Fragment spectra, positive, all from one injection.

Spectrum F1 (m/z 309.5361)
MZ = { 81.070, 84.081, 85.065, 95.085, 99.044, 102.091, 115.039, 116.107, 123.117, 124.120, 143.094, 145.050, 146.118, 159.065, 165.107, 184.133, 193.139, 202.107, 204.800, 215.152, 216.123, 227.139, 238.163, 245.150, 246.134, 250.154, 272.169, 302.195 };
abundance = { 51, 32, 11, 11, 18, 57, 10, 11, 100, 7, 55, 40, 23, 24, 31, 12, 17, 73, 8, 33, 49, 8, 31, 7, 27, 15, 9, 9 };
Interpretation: Small ions: 102.091 C5H12NO+, 99.044 C5H7O2+, 95.085 C7H11+, 85.065 C5H9O+, 84.081 C5H10N+, 81.070 C6H9+. Commonly read as 84.081 (lysine or pipecolate immonium), though other structures fit. RT 2.3 min.

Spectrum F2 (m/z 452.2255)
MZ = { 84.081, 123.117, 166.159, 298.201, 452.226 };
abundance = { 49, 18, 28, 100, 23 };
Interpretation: Tentatively COC(=O)CCC(=O)OCCN1C(C)(C)CC(OC(=O)CCC(=O)OC)CC1(C)C (C21H35NO8, [M+Na]+). RT 2.4 min.
Peaks: 452.226: C21H35NNaO8+ precursor; 298.201: C16H28NO4+; 166.159: C11H20N+; 123.117: C9H15+; 84.081: C5H10N+
Candidates for C21H35NO8 [M+Na]+, with the chance of each: 52% COC(=O)CCC(=O)OCCN1C(C)(C)CC(OC(=O)CCC(=O)OC)CC1(C)C; 48% something else

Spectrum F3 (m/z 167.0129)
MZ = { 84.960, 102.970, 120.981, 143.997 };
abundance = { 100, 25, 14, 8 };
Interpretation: Reads as inorganic or metal-containing ion. RT 2.1 min.

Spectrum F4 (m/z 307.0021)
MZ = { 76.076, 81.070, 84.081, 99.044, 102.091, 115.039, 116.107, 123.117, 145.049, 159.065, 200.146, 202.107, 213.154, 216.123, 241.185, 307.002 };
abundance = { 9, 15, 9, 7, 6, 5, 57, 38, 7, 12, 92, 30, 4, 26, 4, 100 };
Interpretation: Composition C10H9ClN4NaO2S+; not identified further. Another ion of the same compound would help confirm this. Much of the strong signal is not assigned to this ion. RT 2.2 min.

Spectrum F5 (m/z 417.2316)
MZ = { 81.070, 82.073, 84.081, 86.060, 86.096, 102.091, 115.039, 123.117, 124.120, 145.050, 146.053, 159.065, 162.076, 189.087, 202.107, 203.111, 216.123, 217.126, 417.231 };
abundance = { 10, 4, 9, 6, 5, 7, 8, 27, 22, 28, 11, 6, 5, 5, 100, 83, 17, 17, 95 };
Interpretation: Tentative composition C20H34NO8+. What was isolated is the M+1 isotope of that ion. RT 2.0 min.

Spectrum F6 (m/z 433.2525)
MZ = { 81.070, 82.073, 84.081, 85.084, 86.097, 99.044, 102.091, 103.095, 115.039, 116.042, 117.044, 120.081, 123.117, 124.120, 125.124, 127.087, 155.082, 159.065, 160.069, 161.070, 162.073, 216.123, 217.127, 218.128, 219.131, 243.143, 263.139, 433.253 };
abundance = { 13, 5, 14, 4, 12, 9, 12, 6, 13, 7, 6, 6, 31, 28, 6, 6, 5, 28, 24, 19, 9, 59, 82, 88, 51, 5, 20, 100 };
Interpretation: Small ions: 127.087 C6H11N2O+, 123.117 C9H15+, 120.081 C8H10N+, 115.039 C5H7O3+, 102.091 C5H12NO+, 99.044 C5H7O2+, 86.097 C5H12N+, 84.081 C5H10N+, 81.070 C6H9+. Commonly read as 84.081 (lysine or pipecolate immonium), though other structures fit. RT 2.4 min.

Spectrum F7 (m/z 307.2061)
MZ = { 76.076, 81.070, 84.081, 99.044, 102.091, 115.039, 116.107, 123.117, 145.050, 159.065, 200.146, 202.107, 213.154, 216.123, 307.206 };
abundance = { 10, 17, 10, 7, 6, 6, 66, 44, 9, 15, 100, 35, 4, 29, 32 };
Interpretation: Small ions: 123.117 C9H15+, 116.107 C6H14NO+, 102.091 C5H12NO+, 99.044 C5H7O2+, 84.081 C5H10N+, 81.070 C6H9+, 76.076 C3H10NO+. RT 2.2 min.

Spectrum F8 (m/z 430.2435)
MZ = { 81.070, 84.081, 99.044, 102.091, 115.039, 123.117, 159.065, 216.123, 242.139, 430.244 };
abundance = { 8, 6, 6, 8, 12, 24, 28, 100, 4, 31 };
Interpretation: [M+H]+ of C21H35NO8, probably COC(=O)CCC(=O)OCCN1C(C)(C)CC(OC(=O)CCC(=O)OC)CC1(C)C. RT 2.4 min.
Peaks: 430.244: C21H36NO8+ precursor; 242.139: C12H20NO4+; 216.123: C10H18NO4+; 159.065: C7H11O4+ (*CCOC(=O)CCC(=O)OC); 123.117: C9H15+; 115.039: C5H7O3+ (*C(=O)CCC(=O)OC); 102.091: C5H12NO+; 99.044: C5H7O2+; 84.081: C5H10N+ tetrahydropyridinium (piperidine type); 81.070: C6H9+
Candidates for C21H35NO8 [M+H]+, with the chance of each: 78% COC(=O)CCC(=O)OCCN1C(C)(C)CC(OC(=O)CCC(=O)OC)CC1(C)C; 22% something else

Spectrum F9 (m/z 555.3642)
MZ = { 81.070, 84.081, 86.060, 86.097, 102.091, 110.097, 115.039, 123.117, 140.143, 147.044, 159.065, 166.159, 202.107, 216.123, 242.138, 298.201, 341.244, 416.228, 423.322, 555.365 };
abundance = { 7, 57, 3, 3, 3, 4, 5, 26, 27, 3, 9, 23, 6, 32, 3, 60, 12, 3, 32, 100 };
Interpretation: Tentative composition C29H51N2O8+. RT 2.1 min.
Peaks: 555.365: C29H51N2O8+ precursor; 423.322: C24H43N2O4+; 416.228: C20H34NO8+; 341.244: C18H33N2O4+; 298.201: C16H28NO4+; 242.138: C12H20NO4+; 216.123: C10H18NO4+; 202.107: C9H16NO4+; 166.159: C11H20N+; 159.065: C7H11O4+; 147.044: C9H7O2+; 140.143: C9H18N+; 123.117: C9H15+; 115.039: C5H7O3+; 110.097: C7H12N+; 102.091: C5H12NO+; 86.097: C5H12N+; 86.060: C4H8NO+; 84.081: C5H10N+; 81.070: C6H9+

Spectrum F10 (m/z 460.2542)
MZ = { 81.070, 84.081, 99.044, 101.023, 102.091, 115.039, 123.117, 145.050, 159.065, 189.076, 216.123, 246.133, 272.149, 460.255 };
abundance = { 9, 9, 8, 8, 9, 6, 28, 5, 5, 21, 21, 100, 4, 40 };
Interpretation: C22H38NO9+; most likely C22H37NO9 as [M+H]+. No structure assigned. RT 2.1 min.
Peaks: 460.255: C22H38NO9+ precursor; 272.149: C13H22NO5+; 246.133: C11H20NO5+; 216.123: C10H18NO4+; 189.076: C8H13O5+; 159.065: C7H11O4+; 145.050: C6H9O4+; 123.117: C9H15+; 115.039: C5H7O3+; 102.091: C5H12NO+; 101.023: C4H5O3+; 99.044: C5H7O2+; 84.081: C5H10N+; 81.070: C6H9+
Candidates for C22H37NO9 [M+H]+, with the chance of each: 20% COC(=O)CCC(=O)OC1CC(C)(C)N(CCOC(=O)CCC(=O)OCCO)C(C)(C)C1 (in silico); 80% something else

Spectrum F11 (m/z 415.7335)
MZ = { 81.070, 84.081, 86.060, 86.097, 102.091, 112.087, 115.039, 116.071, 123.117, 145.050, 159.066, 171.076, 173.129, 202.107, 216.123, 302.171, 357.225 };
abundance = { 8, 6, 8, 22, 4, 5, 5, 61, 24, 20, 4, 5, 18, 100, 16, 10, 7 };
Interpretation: Small ions: 173.129 C8H17N2O2+, 123.117 C9H15+, 116.071 C5H10NO2+, 115.039 C5H7O3+, 86.097 C5H12N+, 86.060 C4H8NO+, 84.081 C5H10N+, 81.070 C6H9+. Commonly read as 86.097 (leucine or isoleucine immonium), though other structures fit. RT 2.1 min.

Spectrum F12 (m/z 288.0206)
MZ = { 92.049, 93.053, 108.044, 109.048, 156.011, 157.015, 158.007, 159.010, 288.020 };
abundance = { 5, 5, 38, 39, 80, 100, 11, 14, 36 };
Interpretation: [M+H]+ of C10H10ClN3O3S, probably Cc1onc(NS(=O)(=O)c2ccc(N)cc2)c1Cl. RT 2.3 min.
Peaks: 288.020: C10H11ClN3O3S+ precursor; 159.010: C6H7O3S+; 156.011: C6H6NO2S+ (*S(=O)(=O)c1ccc(N)cc1); 108.044: C6H6NO+; 92.049: C6H6N+ (*c1ccc(N)cc1)
Candidates for C10H10ClN3O3S [M+H]+, with the chance of each: 73% Cc1onc(NS(=O)(=O)c2ccc(N)cc2)c1Cl; 27% something else

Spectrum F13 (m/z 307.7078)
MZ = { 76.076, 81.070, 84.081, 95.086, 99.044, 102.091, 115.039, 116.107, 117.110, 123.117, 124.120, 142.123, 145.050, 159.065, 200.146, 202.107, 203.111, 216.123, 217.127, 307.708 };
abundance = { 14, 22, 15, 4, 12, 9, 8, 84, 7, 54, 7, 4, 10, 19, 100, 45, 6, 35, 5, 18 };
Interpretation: Small ions: 102.091 C5H12NO+, 99.044 C5H7O2+, 84.081 C5H10N+, 81.070 C6H9+, 76.076 C3H10NO+. RT 2.2 min.

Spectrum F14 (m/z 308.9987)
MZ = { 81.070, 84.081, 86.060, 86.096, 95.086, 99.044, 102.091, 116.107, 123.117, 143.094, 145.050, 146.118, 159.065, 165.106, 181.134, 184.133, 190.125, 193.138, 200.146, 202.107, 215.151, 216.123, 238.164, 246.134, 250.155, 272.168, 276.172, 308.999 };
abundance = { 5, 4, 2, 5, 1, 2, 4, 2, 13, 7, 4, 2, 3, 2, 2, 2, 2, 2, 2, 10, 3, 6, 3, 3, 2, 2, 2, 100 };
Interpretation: Small ions: 102.091 C5H12NO+, 99.044 C5H7O2+, 95.086 C7H11+, 86.096 C5H12N+, 86.060 C4H8NO+, 84.081 C5H10N+, 81.070 C6H9+. Commonly read as 86.096 (leucine or isoleucine immonium), 84.081 (lysine or pipecolate immonium), though other structures fit. RT 2.3 min.

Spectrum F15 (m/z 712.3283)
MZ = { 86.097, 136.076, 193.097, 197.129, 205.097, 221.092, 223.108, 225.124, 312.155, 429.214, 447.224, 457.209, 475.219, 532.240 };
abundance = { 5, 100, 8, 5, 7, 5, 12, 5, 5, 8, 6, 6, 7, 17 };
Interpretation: C34H46N7O10+; most likely C34H45N7O10 as [M+H]+. No structure assigned. RT 2.3 min.
Peaks: 532.240: C25H34N5O8+; 475.219: C23H31N4O7+; 312.155: C14H22N3O5+; 225.124: C11H17N2O3+; 223.108: C11H15N2O3+; 221.092: C11H13N2O3+; 205.097: C11H13N2O2+; 197.129: C10H17N2O2+; 193.097: C10H13N2O2+; 136.076: C8H10NO+; 86.097: C5H12N+
Candidates for C34H45N7O10 [M+H]+, with the chance of each: 11% CC(C)CC(NC(=O)C1CCC(=O)N1)C(=O)NC(CO)C(=O)NC(Cc1ccc(O)cc1)C(=O)NCC(=O)NC(Cc1ccc(O)cc1)C(N)=O (in silico); 3% CCC(C)C(NC(=O)C1CCC(=O)N1)C(=O)NC(CO)C(=O)NC(Cc1ccc(O)cc1)C(=O)NCC(=O)NC(Cc1ccc(O)cc1)C(N)=O (in silico); 86% something else

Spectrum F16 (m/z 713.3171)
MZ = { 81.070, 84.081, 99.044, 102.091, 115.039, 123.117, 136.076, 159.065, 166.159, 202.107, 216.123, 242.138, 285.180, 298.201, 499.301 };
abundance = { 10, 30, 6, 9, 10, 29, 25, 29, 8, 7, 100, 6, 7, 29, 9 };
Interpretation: C34H45N6O11+; most likely C34H44N6O11 as [M+H]+. No structure assigned. This scan alone may not settle the call. RT 2.4 min.
Peaks: 298.201: C16H28NO4+; 285.180: C14H25N2O4+; 242.138: C12H20NO4+; 216.123: C10H18NO4+; 202.107: C9H16NO4+; 166.159: C11H20N+; 159.065: C7H11O4+; 136.076: C8H10NO+; 123.117: C9H15+; 115.039: C5H7O3+; 102.091: C5H12NO+; 99.044: C5H7O2+; 84.081: C5H10N+; 81.070: C6H9+
Candidates for C34H44N6O11 [M+H]+, with the chance of each: 12% CC(C)CC(NC(=O)C1CCC(=O)N1)C(=O)NC(CO)C(=O)NC(Cc1ccc(O)cc1)C(=O)NCC(=O)NC(Cc1ccc(O)cc1)C(=O)O (in silico); 88% something else

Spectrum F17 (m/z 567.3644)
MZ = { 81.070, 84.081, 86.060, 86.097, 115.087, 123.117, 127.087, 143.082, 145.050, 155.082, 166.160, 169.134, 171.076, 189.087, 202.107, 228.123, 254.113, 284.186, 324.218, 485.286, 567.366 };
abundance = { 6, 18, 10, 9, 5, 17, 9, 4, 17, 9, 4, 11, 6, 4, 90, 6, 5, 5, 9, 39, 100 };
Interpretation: Tentative composition C30H51N2O8+. RT 2.1 min.
Peaks: 567.366: C30H51N2O8+ precursor; 485.286: C24H41N2O8+; 324.218: C18H30NO4+; 284.186: C15H26NO4+; 228.123: C11H18NO4+; 202.107: C9H16NO4+; 189.087: C7H13N2O4+; 171.076: C7H11N2O3+; 169.134: C9H17N2O+; 166.160: C11H20N+; 155.082: C7H11N2O2+; 145.050: C6H9O4+; 143.082: C6H11N2O2+; 127.087: C6H11N2O+; 123.117: C9H15+; 115.087: C5H11N2O+; 86.097: C5H12N+; 86.060: C4H8NO+; 84.081: C5H10N+; 81.070: C6H9+

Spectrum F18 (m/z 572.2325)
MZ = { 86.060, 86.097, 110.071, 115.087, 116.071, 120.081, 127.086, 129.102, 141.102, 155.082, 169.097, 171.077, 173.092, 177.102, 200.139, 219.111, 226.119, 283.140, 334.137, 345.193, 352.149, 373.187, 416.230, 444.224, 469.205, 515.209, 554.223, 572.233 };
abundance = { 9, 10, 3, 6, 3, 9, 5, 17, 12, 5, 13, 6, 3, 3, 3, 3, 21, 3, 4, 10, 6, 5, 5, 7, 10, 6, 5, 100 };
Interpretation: C25H35N5NaO9+; most likely C25H35N5O9 as [M+Na]+. No structure assigned. This scan alone may not settle the call. RT 2.1 min.
Peaks: 572.233: C25H35N5NaO9+ precursor; 554.223: C25H33N5NaO8+; 515.209: C23H32N4NaO8+; 469.205: C22H30N4NaO6+; 226.119: C10H16N3O3+; 219.111: C10H16N2NaO2+; 200.139: C9H18N3O2+; 177.102: C10H13N2O+; 173.092: C7H13N2O3+; 171.077: C7H11N2O3+; 169.097: C8H13N2O2+; 155.082: C7H11N2O2+; 141.102: C7H13N2O+; 129.102: C6H13N2O+; 127.086: C6H11N2O+; 120.081: C8H10N+; 116.071: C5H10NO2+; 115.087: C5H11N2O+; 110.071: C5H8N3+; 86.097: C5H12N+; 86.060: C4H8NO+

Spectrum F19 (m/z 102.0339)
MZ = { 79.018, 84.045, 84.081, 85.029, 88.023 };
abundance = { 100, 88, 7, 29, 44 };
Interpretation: Not annotated. RT 2.1 min.

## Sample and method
Source: Homo sapiens
Acquired on: Q Exactive
Material: tooth powder
Method: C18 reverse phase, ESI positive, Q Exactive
Extract: methanol-water (1:1)
Clinical group: no disease reported
Title: phase2 1000 teeth
